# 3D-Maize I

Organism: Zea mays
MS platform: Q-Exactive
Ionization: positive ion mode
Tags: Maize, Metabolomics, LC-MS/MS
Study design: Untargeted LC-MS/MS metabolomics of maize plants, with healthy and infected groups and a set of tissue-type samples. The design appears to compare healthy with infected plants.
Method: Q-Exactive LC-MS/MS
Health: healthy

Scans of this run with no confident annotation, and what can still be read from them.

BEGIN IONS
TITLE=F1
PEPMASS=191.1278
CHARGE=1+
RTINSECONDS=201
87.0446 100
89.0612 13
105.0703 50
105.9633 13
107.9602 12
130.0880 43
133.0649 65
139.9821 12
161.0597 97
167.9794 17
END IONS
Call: Ion C9H19O4+, likely [M+H]+ of C9H18O4; structure open. Some main peaks are unassigned, so the spectrum may be mixed.

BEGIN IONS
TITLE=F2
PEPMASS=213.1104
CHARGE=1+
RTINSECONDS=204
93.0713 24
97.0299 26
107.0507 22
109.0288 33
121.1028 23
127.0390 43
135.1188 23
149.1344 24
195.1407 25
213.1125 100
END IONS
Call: No annotation.

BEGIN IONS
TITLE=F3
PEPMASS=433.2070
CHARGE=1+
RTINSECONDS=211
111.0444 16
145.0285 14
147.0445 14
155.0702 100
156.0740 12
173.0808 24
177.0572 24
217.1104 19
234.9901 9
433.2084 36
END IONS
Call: [M+H]+ of C20H32O10; best candidate, uncertain: 1,4,7,14,17,20-hexaoxacyclohexacosane-8,13,21,26-tetrone, O=C1CCCCC(=O)OCCOCCOC(=O)CCCCC(=O)OCCOCCO1. Class: Carboxylic acids and derivatives. A better scan would help confirm this. Confidence 0.61.
Peaks: 111.0444 C6H7O2+; 145.0285 C9H5O2+; 147.0445 C9H7O2+; 155.0702 C8H11O3+; 173.0808 C8H13O4+; 433.2084 precursor
Chance of each structure for C20H32O10 [M+H]+: 1,4,7,14,17,20-hexaoxacyclohexacosane-8,13,21,26-tetrone, O=C1CCCCC(=O)OCCOCCOC(=O)CCCCC(=O)OCCOCCO1 0.61; not listed 0.39

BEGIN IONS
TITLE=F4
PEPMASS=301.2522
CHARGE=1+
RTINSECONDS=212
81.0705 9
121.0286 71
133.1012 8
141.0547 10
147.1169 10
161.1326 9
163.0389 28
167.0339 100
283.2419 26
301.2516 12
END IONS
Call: Ion formula probably C21H33O+. Some main peaks are unassigned, so the spectrum may be mixed.

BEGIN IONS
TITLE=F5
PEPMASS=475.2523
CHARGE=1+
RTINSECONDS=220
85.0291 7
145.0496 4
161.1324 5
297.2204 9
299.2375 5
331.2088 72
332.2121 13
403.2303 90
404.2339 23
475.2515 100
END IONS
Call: Ion formula probably C21H40NaO10+. Confidence 0.56.
Peaks: 85.0291 C4H5O2+; 145.0496 C6H9O4+; 161.1324 C12H17+; 331.2088 C15H32NaO6+; 403.2303 C18H36NaO8+; 475.2515 precursor
Chance of each structure for C21H40O10 [M+Na]+: CCCCCC(=O)OCCOCCOCCOCCOCCOCCOCCC(=O)O 0.10; C=CC(=O)OCCOCCOCCOCCOCCOCCOCCOCCOCC 0.04; not listed 0.86

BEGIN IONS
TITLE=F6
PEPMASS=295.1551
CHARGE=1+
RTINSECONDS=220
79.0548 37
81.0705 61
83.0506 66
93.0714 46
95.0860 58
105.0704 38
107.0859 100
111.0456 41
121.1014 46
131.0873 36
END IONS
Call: Ion formula probably C16H23O5+. This ion alone may not settle the call.

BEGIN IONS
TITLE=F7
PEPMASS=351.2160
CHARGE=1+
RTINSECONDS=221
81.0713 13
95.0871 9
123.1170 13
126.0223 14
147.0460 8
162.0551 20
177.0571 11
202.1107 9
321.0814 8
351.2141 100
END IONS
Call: Small ions: 123.1170 C9H15+.

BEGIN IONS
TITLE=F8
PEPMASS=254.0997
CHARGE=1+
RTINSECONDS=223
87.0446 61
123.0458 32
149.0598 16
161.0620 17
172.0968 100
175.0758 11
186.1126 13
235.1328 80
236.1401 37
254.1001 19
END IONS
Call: Ion formula C10H17NNaO5+; adduct and structure open. This ion alone may not settle the call.

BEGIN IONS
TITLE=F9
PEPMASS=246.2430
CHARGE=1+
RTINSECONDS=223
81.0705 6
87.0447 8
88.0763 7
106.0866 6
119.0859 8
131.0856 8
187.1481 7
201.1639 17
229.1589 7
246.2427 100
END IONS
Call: Ion formula probably C14H32NO2+.

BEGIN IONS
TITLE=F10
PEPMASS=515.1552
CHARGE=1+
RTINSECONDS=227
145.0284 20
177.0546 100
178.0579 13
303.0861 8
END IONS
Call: Ion C26H27O11+, likely [M+H]+ of C26H26O11; structure open. Class: Cinnamic acids and derivatives. Confidence 0.71.
Peaks: 145.0284 C9H5O2+; 177.0546 C10H9O3+; 303.0861 C16H15O6+
Chance of each structure for C26H28O12 [M+H-H2O]+: COc1cc(C=CC(=O)OC2C(O)C(O)C(O)C(OC(=O)C=Cc3ccc(O)c(OC)c3)C2O)ccc1O 0.09; COc1cc(C=CC(=O)OC2C(O)C(O)C(OC(=O)C=Cc3ccc(O)c(OC)c3)C(O)C2O)ccc1O 0.06; not listed 0.85

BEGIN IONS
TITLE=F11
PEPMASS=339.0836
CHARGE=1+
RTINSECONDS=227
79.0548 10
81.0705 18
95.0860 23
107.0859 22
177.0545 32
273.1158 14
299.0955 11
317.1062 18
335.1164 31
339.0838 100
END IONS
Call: Ion formula probably C17H16NaO6+.

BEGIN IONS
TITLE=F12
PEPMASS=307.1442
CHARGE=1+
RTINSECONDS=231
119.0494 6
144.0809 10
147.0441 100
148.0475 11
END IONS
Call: [M+H]+ of C19H18N2O2; best candidate, uncertain: O=C(C=Cc1ccc(O)cc1)NCCc1c[nH]c2ccccc12. Class: Indoles and derivatives. Confidence 0.57.
Peaks: 119.0494 C8H7O+; 144.0809 C10H10N+; 147.0441 C9H7O2+
Chance of each structure for C19H18N2O2 [M+H]+: O=C(C=Cc1ccc(O)cc1)NCCc1c[nH]c2ccccc12 0.57; O=C(C=Cc1ccc(O)cc1)NCCc1cc2ccccc2[nH]1 0.03; not listed 0.40

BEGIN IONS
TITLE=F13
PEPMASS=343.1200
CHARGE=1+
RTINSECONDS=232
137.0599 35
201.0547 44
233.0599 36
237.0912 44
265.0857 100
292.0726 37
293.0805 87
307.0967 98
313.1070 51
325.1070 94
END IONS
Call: Ion C19H19O6+, likely [M+H]+ of C19H18O6; structure open. Confidence 0.88.
Peaks: 137.0599 C8H9O2+; 201.0547 C12H9O3+; 233.0599 C16H9O2+; 237.0912 C16H13O2+; 265.0857 C17H13O3+; 292.0726 C18H12O4+•; 293.0805 C18H13O4+; 307.0967 C19H15O4+; 313.1070 C18H17O5+; 325.1070 C19H17O5+
Chance of each structure for C19H18O6 [M+H]+: Decarboxylated 8,5'-diferulic acid, COc1cc(C=Cc2cc(C=CC(=O)O)cc(OC)c2O)ccc1O 0.10; COc1cc(C=Cc2cc(O)c(OC)cc2C=CC(=O)O)ccc1O 0.04; not listed 0.86

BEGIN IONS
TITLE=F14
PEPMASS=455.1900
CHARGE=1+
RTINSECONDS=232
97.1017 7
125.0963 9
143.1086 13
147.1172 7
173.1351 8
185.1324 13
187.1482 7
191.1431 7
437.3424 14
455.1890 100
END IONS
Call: Small ions: 147.1172 C11H15+, 97.1017 C7H13+.

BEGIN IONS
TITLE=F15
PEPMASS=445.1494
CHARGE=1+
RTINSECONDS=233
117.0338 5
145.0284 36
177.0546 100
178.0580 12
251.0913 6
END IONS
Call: [M+H]+ of C23H24O9; best candidate, uncertain: Diferuloyl glycerol, COc1cc(C=CC(=O)OCC(O)COC(=O)C=Cc2ccc(O)c(OC)c2)ccc1O. Class: Cinnamic acids and derivatives. Confidence 0.61.
Peaks: 117.0338 C8H5O+; 145.0284 C9H5O2+; 177.0546 C10H9O3+; 251.0913 C13H15O5+
Chance of each structure for C23H24O9 [M+H]+: Diferuloyl glycerol, COc1cc(C=CC(=O)OCC(O)COC(=O)C=Cc2ccc(O)c(OC)c2)ccc1O 0.61; 1,2-diferuloyl-glycerol, COc1cc(C=CC(=O)OCC(CO)OC(=O)C=Cc2ccc(O)c(OC)c2)ccc1O 0.26; not listed 0.13
